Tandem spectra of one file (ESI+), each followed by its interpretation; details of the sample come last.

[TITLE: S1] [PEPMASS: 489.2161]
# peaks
147.0210 (10) [C5H8O3P+]
175.0143 (3)
241.0649 (2)
321.0296 (37) [C11H15O7P2+]
377.0925 (100) [C15H23O7P2+]
433.1546 (48) [C19H31O7P2+ (loss of C4H8)]
489.2177 (80) [C23H39O7P2+ precursor]
-> Tentative composition C23H39O7P2+. This ion alone may not settle the call. Observed at 125 s.

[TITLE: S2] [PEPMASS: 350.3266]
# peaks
89.0605 (19)
133.0853 (7)
151.0963 (100) [C6H15O4+]
333.3009 (44) [C19H41O4+ (loss of NH3)]
350.3268 (43) [C19H44NO4+ precursor]
-> [M+NH4]+ of C19H40O4; a weak lead is 2-[2-(2-tridecoxyethoxy)ethoxy]ethanol, CCCCCCCCCCCCCOCCOCCOCCO or something close to it. Observed at 135 s.
Ranked candidates for C19H40O4 [M+NH4]+: 2-[2-(2-tridecoxyethoxy)ethoxy]ethanol, CCCCCCCCCCCCCOCCOCCOCCO 0.51 | other 0.49

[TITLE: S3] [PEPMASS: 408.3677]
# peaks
89.0599 (13)
133.0861 (13)
151.0972 (3)
177.1126 (6)
195.1230 (100) [C8H19O5+]
391.3410 (90) [C22H47O5+ (loss of NH3)]
408.3677 (65) [C22H50NO5+ precursor]
-> [M+NH4]+ of C22H46O5; a weak lead is 2-[2-[2-(2-tetradecoxyethoxy)ethoxy]ethoxy]ethanol, CCCCCCCCCCCCCCOCCOCCOCCOCCO or something close to it. Likely class: Organooxygen compounds. Observed at 157 s.
Ranked candidates for C22H46O5 [M+NH4]+: 2-[2-[2-(2-tetradecoxyethoxy)ethoxy]ethoxy]ethanol, CCCCCCCCCCCCCCOCCOCCOCCOCCO 0.51 | other 0.49

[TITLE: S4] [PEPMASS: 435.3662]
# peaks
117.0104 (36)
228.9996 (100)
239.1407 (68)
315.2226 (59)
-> Tentative composition C24H51O6+. A better scan would help confirm this. Observed at 155 s.

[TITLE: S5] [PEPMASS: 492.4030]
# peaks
205.1683 (11)
223.1867 (12)
251.2012 (54) [C16H27O2+]
419.2273 (16)
433.2621 (14)
439.3600 (28)
457.3651 (64) [C30H49O3+ (loss of H2O + NH3)]
475.3038 (16)
475.3801 (100) [C30H51O4+ (loss of NH3)]
492.4084 (78) [C30H54NO4+ precursor]
-> Likely formula C30H50O4 ([M+NH4]+, ion C30H54NO4+). Observed at 140 s.

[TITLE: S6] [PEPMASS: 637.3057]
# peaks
337.0251 (6)
393.0874 (6) [C15H23O8P2+]
469.1191 (4) [C21H27O8P2+]
525.1815 (17) [C25H35O8P2+]
581.2438 (60) [C29H43O8P2+ (loss of C4H8)]
637.3065 (100) [C33H51O8P2+ precursor]
-> Tentative composition C33H51O8P2+. This ion alone may not settle the call. Observed at 153 s.

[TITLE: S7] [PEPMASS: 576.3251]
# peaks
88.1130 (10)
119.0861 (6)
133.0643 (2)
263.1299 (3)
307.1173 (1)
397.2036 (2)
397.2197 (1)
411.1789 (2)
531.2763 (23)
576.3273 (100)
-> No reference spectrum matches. No formula scored well. Low-mass fragments fit 119.0861 C9H11+, 88.1130 C5H14N+. Observed at 125 s.

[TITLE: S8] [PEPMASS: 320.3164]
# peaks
71.0871 (3)
85.1004 (2)
89.0606 (32)
107.0707 (96) [C4H11O3+]
159.0009 (5)
199.1763 (2)
285.1299 (3)
285.1704 (3)
303.2898 (100) [C18H39O3+ (loss of NH3)]
320.3142 (50) [C18H42NO3+ precursor]
-> [M+NH4]+ of C18H38O3; a weak lead is 2-(2-tetradecoxyethoxy)ethanol, CCCCCCCCCCCCCCOCCOCCO or something close to it. Observed at 165 s.
Ranked candidates for C18H38O3 [M+NH4]+: 2-(2-tetradecoxyethoxy)ethanol, CCCCCCCCCCCCCCOCCOCCO 0.62 | other 0.38

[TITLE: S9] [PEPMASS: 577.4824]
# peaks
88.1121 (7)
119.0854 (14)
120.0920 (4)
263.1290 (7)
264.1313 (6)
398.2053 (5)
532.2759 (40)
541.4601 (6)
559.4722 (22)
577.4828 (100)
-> Tentative composition C36H65O5+. This ion alone may not settle the call. Observed at 132 s.

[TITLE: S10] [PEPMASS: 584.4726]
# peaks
89.0612 (2)
133.0850 (5) [C6H13O3+]
177.1116 (3) [C8H17O4+]
221.1387 (1)
327.2014 (1) [C14H31O8+]
371.2276 (27) [C16H35O9+]
525.3799 (3)
526.3764 (10)
567.4503 (4)
584.4739 (100) [C30H66NO9+ precursor]
-> [M+NH4]+ of C30H62O9; a weak lead is CCCCCCCCCCCCCCOCCOCCOCCOCCOCCOCCOCCOCCO or something close to it. Likely class: Organooxygen compounds. Observed at 139 s.
Ranked candidates for C30H62O9 [M+NH4]+: CCCCCCCCCCCCCCOCCOCCOCCOCCOCCOCCOCCOCCO 0.39 | CCCCCCCCCCCCC(C)OCCOCCOCCOCCOCCOCCOCCOCCO (in silico) 0.05 | other 0.56

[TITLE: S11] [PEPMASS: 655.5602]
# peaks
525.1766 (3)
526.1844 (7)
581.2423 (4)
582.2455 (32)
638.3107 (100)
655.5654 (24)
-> Tentative composition C38H75N2O6+. This ion alone may not settle the call. Some main peaks are unassigned, so the spectrum may be mixed. Observed at 170 s.

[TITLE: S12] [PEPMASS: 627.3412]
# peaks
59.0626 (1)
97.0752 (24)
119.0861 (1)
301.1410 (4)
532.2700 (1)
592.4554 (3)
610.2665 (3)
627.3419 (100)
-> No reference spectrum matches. No formula scored well. Low-mass fragments fit 119.0861 C9H11+, 97.0752 C5H9N2+. Observed at 131 s.

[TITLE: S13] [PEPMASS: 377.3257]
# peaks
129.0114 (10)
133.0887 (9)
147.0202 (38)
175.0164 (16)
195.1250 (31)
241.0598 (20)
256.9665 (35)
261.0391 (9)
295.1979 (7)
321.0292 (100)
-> Tentative composition C21H45O5+. Observed at 129 s.

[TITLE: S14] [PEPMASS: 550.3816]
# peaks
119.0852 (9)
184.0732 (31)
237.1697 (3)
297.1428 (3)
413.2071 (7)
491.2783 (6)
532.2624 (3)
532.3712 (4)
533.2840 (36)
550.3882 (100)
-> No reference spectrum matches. No formula scored well. Precursor loses H2O to 532.3712. Low-mass fragments fit 119.0852 C9H11+. Observed at 143 s.

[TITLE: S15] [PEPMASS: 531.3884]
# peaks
119.0849 (13) [C9H11+]
133.0646 (3) [C9H9O+]
235.1489 (1)
263.1270 (2)
307.1230 (1)
397.2021 (2)
411.1829 (2)
472.2903 (2)
473.2686 (1)
531.3864 (100) [C27H56NaO8+ precursor]
-> Likely formula C27H56O8 ([M+Na]+, ion C27H56NaO8+). This ion alone may not settle the call. Observed at 120 s.

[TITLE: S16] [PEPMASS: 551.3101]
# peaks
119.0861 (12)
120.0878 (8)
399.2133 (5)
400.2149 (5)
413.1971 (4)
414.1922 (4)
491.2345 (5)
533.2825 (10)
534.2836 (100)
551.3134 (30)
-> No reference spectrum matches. No formula scored well. Precursor loses NH3 to 534.2836. Low-mass fragments fit 119.0861 C9H11+. Observed at 130 s.

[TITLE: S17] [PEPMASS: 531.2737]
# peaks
119.0857 (49) [C9H11+]
133.0640 (11) [C9H9O+]
235.1474 (3) [C18H19+]
243.1015 (2) [C15H15O3+]
261.1095 (1)
263.1284 (6) [C15H19O4+]
307.1188 (5) [C16H19O6+]
397.1993 (12) [C24H29O5+]
411.1821 (9) [C24H27O6+]
531.2747 (100) [C33H39O6+ precursor]
-> Tentative composition C33H39O6+. This ion alone may not settle the call. Observed at 130 s.

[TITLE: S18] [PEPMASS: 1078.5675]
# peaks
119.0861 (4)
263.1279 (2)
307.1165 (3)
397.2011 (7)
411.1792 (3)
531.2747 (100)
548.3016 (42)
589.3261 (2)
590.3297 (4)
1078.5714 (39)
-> Tentative composition C66H80NO12+. This ion alone may not settle the call. Some main peaks are unassigned, so the spectrum may be mixed. Observed at 129 s.

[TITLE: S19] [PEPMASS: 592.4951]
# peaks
279.2365 (10)
377.0876 (7)
403.3584 (29) [C27H47O2+]
433.1552 (7)
461.3629 (13) [C29H49O4+]
475.3825 (6)
539.4559 (13)
557.4569 (100) [C36H61O4+ (loss of H2O + NH3)]
575.4709 (100)
592.4887 (39) [C36H66NO5+ precursor]
-> Tentative composition C36H66NO5+. A better scan would help confirm this. Observed at 163 s.

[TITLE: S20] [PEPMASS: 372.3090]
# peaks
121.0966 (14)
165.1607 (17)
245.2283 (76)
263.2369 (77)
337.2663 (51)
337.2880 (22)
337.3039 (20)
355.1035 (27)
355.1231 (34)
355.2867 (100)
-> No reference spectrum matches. No formula scored well. Low-mass fragments fit 121.0966 C4H13N2O2+. Observed at 137 s.

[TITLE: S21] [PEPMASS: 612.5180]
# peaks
279.2347 (11)
391.3610 (12)
405.3738 (10) [C27H49O2+]
435.3487 (17)
524.3722 (8)
525.3736 (19)
559.4728 (50) [C36H63O4+ (loss of 2 H2O + NH3)]
577.4808 (100) [C36H65O5+ (loss of H2O + NH3)]
595.4926 (75) [C36H67O6+ (loss of NH3)]
612.5184 (29) [C36H70NO6+ precursor]
-> Likely formula C36H66O6 ([M+NH4]+, ion C36H70NO6+). Observed at 141 s.

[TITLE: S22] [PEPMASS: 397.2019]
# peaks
107.0901 (1)
111.0411 (2)
119.0863 (46) [C9H11+]
133.0695 (2)
135.0774 (10)
231.0796 (2)
263.1292 (26) [C15H19O4+]
397.2012 (100) [C24H29O5+ precursor]
-> Composition C24H29O5+; not identified further. Observed at 124 s.
Ranked candidates for C24H30O6 [M+H-H2O]+: Dimethyldibenzylidene sorbitol, Cc1ccc(C2OC3COC(c4ccc(C)c(C)c4)OC3C(C(O)CO)O2)cc1C 0.21 | Cc1ccc(C)c(C2OC3COC(c4cc(C)ccc4C)OC3C(C(O)CO)O2)c1 0.04 | other 0.75

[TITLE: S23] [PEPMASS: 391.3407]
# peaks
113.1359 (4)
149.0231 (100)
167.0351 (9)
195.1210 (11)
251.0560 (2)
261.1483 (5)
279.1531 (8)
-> Tentative composition C22H47O5+. This ion alone may not settle the call. Observed at 157 s.

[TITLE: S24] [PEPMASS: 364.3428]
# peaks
89.0606 (18)
133.0859 (7)
151.0963 (100) [C6H15O4+]
347.3170 (47) [C20H43O4+ (loss of NH3)]
364.3429 (47) [C20H46NO4+ precursor]
-> Likely 2-[2-(2-tetradecoxyethoxy)ethoxy]ethanol, CCCCCCCCCCCCCCOCCOCCOCCO or a close isomer (C20H42O4, [M+NH4]+). Likely class: Organooxygen compounds. Observed at 163 s.
Ranked candidates for C20H42O4 [M+NH4]+: 2-[2-(2-tetradecoxyethoxy)ethoxy]ethanol, CCCCCCCCCCCCCCOCCOCCOCCO 0.72 | other 0.28

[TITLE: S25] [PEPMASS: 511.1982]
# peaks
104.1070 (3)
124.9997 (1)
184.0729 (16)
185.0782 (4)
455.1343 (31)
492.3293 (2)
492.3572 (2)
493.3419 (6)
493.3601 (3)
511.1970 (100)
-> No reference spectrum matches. No formula scored well. Precursor loses C4H8 to 455.1343. Low-mass fragments fit 104.1070 C5H14NO+. Observed at 127 s.

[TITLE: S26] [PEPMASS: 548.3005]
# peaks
119.0856 (44) [C9H11+]
133.0649 (11) [C9H9O+]
235.1472 (4) [C18H19+]
243.1017 (2)
263.1275 (17) [C15H19O4+]
307.1179 (7) [C16H19O6+]
397.2014 (20) [C24H29O5+]
411.1785 (12) [C24H27O6+]
531.2733 (100) [C33H39O6+ (loss of NH3)]
548.2999 (34) [C33H42NO6+ precursor]
-> Likely formula C33H38O6 ([M+NH4]+, ion C33H42NO6+). Observed at 128 s.

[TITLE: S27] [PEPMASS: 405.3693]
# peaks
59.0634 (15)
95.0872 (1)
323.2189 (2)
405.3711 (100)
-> Tentative composition C22H49N2O4+. This ion alone may not settle the call. Observed at 166 s.

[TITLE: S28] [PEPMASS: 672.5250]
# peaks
89.0607 (1)
133.0860 (3) [C6H13O3+]
177.1115 (2) [C8H17O4+]
221.1394 (1) [C10H21O5+]
459.2799 (18) [C20H43O11+]
489.3561 (2)
552.4411 (1)
613.3486 (3)
655.4974 (2) [C34H71O11+ (loss of NH3)]
672.5265 (100) [C34H74NO11+ precursor]
-> Likely formula C34H70O11 ([M+NH4]+, ion C34H74NO11+). Likely class: Organooxygen compounds. Observed at 133 s.
Ranked candidates for C34H70O11 [M+NH4]+: CCCCCCCCCCCCCCOCCOCCOCCOCCOCCOCCOCCOCCOCCOCCO 0.35 | CCCCCCCCCCCCC(C)OCCOCCOCCOCCOCCOCCOCCOCCOCCOCCO (in silico) 0.05 | other 0.60

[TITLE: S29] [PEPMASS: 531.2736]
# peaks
119.0859 (33) [C9H11+]
133.0643 (7) [C9H9O+]
235.1490 (2) [C18H19+]
243.0997 (2)
263.1277 (6) [C15H19O4+]
279.1254 (1)
307.1190 (4) [C16H19O6+]
397.2030 (10) [C24H29O5+]
411.1816 (8) [C24H27O6+]
531.2764 (100) [C33H39O6+ precursor]
-> Tentative composition C33H39O6+. This ion alone may not settle the call. Observed at 158 s.

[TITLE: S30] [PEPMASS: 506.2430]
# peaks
147.0204 (6) [C5H8O3P+]
321.0288 (26) [C11H15O7P2+]
377.0917 (81) [C15H23O7P2+]
433.1542 (46) [C19H31O7P2+ (loss of C4H11N)]
489.2173 (100) [C23H39O7P2+ (loss of NH3)]
506.2435 (32) [C23H42NO7P2+ precursor]
-> Likely formula C23H38O7P2 ([M+NH4]+, ion C23H42NO7P2+). Observed at 132 s.
Ranked candidates for C23H38O7P2 [M+NH4]+: CC(C)(C)c1cc(C(C)(C)C)c(OP2OCC3(CO2)COP(=O)(O)OC3)c(C(C)(C)C)c1 (in silico) 0.18 | other 0.82

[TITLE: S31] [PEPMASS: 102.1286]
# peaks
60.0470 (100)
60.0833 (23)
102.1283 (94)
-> Tentative composition C6H16N+. Observed at 170 s.

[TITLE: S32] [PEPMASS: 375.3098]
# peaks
357.2985 (100) [C21H41O4+ (loss of H2O)]
-> Likely formula C21H42O5 ([M+H]+, ion C21H43O5+). A better scan would help confirm this. Observed at 150 s.
Ranked candidates for C21H42O5 [M+H]+: [3-hydroxy-2,2-bis(hydroxymethyl)propyl] hexadecanoate, CCCCCCCCCCCCCCCC(=O)OCC(CO)(CO)CO 0.16 | other 0.84

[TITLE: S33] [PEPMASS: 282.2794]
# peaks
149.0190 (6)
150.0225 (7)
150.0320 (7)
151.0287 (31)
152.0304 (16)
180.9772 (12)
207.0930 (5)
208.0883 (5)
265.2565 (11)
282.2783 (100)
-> Tentative composition C18H36NO+. Observed at 165 s.

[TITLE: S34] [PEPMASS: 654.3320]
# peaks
337.0246 (3)
393.0869 (4)
469.1197 (2)
525.1818 (12) [C25H35O8P2+]
581.2438 (38) [C29H43O8P2+ (loss of C4H11N)]
637.3060 (100) [C33H51O8P2+ (loss of NH3)]
654.3334 (18) [C33H54NO8P2+ precursor]
-> [M+NH4]+ of C33H50O8P2; best candidate, uncertain: CC(C)(C)c1ccc(OP2(=O)OCC3(CO2)COP(=O)(Oc2ccc(C(C)(C)C)cc2C(C)(C)C)OC3)c(C(C)(C)C)c1. Observed at 154 s.
Ranked candidates for C33H50O8P2 [M+NH4]+: CC(C)(C)c1ccc(OP2(=O)OCC3(CO2)COP(=O)(Oc2ccc(C(C)(C)C)cc2C(C)(C)C)OC3)c(C(C)(C)C)c1 0.63 | other 0.37

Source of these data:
Run type: pooled QC
Project: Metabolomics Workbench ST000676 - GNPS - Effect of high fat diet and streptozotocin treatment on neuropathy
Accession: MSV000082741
